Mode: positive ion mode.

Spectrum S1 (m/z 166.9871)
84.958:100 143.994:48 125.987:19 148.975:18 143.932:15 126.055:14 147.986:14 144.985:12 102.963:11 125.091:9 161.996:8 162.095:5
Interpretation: Likely inorganic or metal-containing ion. Retention 40 s.

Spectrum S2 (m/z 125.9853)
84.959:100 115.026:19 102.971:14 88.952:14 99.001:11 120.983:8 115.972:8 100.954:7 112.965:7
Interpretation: Reads as calcium adduct ion (CaC3H4NO2+). A better scan would help confirm this. Retention 95 s.

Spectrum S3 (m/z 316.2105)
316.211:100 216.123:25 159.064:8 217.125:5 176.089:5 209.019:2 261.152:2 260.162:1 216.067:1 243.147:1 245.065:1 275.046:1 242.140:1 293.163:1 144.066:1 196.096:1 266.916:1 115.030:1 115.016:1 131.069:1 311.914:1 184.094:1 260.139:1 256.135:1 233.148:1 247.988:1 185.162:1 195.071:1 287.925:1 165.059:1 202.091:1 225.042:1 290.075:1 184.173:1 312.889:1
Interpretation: Ion formula probably C16H30NO5+. Retention 115 s.
Candidates for C16H29NO5 [M+H]+, with the chance of each: COC(=O)CCC(=O)OCCN1C(C)(C)CC(O)CC1(C)C: 0.29 | C=C(CC(=O)OC)OOCCN1C(C)(C)CC(O)CC1(C)C: 0.11 | COC(=O)CCC(=O)OCCN1C(C)(C)CCC(O)C1(C)C: 0.05 | other: 0.55
Fragment ions: 316.211 precursor | 216.123 C10H18NO4+ | 159.064 C7H11O4+ | 144.066 C6H10NO3+

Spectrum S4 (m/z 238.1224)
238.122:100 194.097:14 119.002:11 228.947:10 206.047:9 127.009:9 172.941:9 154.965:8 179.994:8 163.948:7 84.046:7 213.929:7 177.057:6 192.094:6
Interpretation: Ion formula probably C16H16NO+. A better scan would help confirm this. Retention 127 s.

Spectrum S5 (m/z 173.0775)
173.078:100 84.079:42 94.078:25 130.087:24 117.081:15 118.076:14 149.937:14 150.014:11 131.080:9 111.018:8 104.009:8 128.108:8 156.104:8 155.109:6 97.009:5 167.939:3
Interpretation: No formula scored well. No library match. Retention 147 s.

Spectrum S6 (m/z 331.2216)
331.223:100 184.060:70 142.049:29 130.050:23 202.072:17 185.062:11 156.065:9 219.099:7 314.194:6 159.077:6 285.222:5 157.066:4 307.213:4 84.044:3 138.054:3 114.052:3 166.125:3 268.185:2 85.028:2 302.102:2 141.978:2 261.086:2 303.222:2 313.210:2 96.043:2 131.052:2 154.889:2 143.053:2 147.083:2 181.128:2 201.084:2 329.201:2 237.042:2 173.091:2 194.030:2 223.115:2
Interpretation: Ion formula probably C16H31N2O5+. Another ion of the same compound would help confirm this. Retention 159 s.

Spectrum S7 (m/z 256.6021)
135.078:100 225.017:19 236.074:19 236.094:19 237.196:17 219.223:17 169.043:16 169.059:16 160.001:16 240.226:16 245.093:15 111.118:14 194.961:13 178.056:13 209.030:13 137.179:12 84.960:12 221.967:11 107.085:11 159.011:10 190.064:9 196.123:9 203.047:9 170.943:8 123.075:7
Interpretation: No formula scored well. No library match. Retention 217 s.

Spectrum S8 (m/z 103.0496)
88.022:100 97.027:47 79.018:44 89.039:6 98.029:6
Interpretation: Ion formula probably C3H7N2O2+. A better scan would help confirm this. Some main peaks are unassigned, so the spectrum may be mixed. Retention 349 s.

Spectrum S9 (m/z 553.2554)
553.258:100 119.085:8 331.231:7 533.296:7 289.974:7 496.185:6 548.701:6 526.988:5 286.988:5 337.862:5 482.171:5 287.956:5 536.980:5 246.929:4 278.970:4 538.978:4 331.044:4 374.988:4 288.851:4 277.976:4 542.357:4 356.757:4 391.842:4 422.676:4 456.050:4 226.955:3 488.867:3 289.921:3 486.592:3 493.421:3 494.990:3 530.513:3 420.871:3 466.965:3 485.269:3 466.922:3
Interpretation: Ion formula probably C34H34N4NaO2+. Another ion of the same compound would help confirm this. Retention 446 s.

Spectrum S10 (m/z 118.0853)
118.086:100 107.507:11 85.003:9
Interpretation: Ion formula probably C5H12NO2+. A better scan would help confirm this. Retention 446 s.

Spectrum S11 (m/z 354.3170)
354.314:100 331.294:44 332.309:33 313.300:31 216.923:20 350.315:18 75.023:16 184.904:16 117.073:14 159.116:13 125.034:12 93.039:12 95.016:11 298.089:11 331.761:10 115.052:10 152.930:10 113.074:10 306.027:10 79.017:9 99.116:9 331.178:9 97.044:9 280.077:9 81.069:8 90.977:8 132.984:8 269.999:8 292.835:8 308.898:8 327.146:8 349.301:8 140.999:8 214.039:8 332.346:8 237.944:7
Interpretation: No formula scored well. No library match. Retention 499 s.

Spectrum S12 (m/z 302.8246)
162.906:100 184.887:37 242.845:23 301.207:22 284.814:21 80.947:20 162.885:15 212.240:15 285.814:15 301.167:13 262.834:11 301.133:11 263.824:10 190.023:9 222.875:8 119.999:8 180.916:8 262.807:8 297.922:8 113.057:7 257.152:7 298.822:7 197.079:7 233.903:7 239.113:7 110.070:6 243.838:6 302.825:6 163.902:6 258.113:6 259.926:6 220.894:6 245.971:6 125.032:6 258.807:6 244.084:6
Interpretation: Mass differences fit H2O to 284.814. No formula scored well. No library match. Retention 620 s.

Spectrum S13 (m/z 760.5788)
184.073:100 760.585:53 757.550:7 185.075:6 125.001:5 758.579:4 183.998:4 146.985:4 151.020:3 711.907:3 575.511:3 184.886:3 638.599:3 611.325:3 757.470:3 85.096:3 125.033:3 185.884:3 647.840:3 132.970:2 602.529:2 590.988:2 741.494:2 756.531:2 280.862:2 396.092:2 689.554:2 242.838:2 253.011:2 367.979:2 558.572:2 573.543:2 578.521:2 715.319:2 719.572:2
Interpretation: Likely the lipid PC 34:1 (C42H82NO8P, [M+H]+). Retention 630 s.
Fragment ions: 184.073 C5H15NO4P+

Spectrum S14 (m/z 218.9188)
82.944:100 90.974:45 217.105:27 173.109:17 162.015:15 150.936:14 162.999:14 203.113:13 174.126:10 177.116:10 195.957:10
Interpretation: Likely inorganic or metal-containing ion. Retention 783 s.

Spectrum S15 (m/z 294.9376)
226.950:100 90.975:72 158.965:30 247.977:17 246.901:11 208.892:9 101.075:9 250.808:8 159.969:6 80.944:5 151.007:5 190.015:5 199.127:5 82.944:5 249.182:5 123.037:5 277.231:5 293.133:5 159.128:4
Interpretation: Likely inorganic or metal-containing ion. Retention 803 s.

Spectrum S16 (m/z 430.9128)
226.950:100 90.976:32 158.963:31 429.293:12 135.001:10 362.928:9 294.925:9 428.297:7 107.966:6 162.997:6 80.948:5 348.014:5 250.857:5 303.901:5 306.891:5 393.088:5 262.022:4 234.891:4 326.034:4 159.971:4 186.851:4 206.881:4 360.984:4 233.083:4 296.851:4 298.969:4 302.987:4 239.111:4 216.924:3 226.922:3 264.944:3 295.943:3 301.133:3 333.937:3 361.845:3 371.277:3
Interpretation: Likely inorganic or metal-containing ion. A better scan would help confirm this. Retention 839 s.

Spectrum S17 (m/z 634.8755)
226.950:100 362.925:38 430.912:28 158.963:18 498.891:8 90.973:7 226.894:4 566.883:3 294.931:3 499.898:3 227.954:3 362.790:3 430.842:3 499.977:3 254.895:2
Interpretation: Likely inorganic or metal-containing ion. Retention 879 s.

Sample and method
Organism or sample type: Mus musculus
Mass spectrometer: maXis
This injection: health: autism spectrum disorder model
Dataset: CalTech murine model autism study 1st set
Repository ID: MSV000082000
